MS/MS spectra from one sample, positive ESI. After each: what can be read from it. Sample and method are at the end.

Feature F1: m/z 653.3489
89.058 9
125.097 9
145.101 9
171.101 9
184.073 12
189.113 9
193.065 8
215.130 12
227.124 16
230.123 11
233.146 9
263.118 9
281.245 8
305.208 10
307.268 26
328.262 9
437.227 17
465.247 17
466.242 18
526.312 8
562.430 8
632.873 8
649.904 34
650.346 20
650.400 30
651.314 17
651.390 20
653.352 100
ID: By mass alone: 171.101 C9H15O3+, 145.101 C11H13+. Observed at 5.8 min.

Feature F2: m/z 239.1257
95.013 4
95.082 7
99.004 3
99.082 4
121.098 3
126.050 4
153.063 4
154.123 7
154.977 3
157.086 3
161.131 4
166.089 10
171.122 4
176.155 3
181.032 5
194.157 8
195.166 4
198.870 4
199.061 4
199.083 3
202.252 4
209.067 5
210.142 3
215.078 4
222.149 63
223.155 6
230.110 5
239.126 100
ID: The ion is C11H20NaO4+. Another ion of the same compound would help confirm this. Observed at 4.1 min.

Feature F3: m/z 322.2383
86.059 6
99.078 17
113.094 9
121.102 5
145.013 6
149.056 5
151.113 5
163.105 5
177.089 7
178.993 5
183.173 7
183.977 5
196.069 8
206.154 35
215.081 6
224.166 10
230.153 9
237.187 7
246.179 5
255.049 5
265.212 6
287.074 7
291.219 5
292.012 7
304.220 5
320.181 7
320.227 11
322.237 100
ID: Tentative composition C19H32NO3+. Observed at 5.7 min.

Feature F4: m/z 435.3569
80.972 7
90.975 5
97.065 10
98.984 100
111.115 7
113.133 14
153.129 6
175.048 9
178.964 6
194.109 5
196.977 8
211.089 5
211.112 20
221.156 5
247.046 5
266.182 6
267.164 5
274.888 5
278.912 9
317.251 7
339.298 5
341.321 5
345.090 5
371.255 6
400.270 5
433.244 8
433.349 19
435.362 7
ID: By mass alone: 113.133 C8H17+, 97.065 C6H9O+. Observed at 8.8 min.

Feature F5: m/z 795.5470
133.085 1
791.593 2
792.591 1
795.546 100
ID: Tentative composition C39H80NaO14+. Another ion of the same compound would help confirm this. Observed at 6.5 min.

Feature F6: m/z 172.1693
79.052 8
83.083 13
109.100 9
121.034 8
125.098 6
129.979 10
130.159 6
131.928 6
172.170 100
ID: Likely formula C10H21NO ([M+H]+, ion C10H22NO+). Observed at 4.3 min.

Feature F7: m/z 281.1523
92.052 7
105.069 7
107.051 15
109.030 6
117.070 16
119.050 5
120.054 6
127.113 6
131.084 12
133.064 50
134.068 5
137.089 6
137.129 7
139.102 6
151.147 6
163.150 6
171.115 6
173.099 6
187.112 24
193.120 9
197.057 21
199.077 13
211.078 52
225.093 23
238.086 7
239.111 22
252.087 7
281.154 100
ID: Tentative composition C19H21O2+. A better scan would help confirm this. Observed at 5.5 min.

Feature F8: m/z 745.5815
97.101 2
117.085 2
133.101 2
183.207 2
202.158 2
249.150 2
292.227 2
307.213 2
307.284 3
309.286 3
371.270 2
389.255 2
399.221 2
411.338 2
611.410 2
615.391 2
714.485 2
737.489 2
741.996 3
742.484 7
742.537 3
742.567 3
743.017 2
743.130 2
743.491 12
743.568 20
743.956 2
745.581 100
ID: By mass alone: 133.101 C10H13+, 97.101 C7H13+. Observed at 9.0 min.

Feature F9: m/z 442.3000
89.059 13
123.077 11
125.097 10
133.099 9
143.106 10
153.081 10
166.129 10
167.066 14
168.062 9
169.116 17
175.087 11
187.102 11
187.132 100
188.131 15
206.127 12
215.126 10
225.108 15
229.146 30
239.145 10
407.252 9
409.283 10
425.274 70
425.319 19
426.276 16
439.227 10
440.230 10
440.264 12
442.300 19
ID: By mass alone: 143.106 C8H15O2+, 89.059 C4H9O2+. Observed at 3.3 min.

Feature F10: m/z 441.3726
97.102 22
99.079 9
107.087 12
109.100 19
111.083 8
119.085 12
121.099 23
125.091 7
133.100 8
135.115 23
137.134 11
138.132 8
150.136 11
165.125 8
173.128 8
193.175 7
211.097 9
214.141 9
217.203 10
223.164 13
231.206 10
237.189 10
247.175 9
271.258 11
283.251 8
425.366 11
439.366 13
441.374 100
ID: Tentative composition C30H49O2+. Observed at 8.3 min.

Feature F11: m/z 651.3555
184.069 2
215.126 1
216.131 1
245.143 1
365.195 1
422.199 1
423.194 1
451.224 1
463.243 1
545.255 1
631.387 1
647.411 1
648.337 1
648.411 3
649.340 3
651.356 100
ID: The ion is C29H56NaO14+. Another ion of the same compound would help confirm this. Observed at 3.7 min.
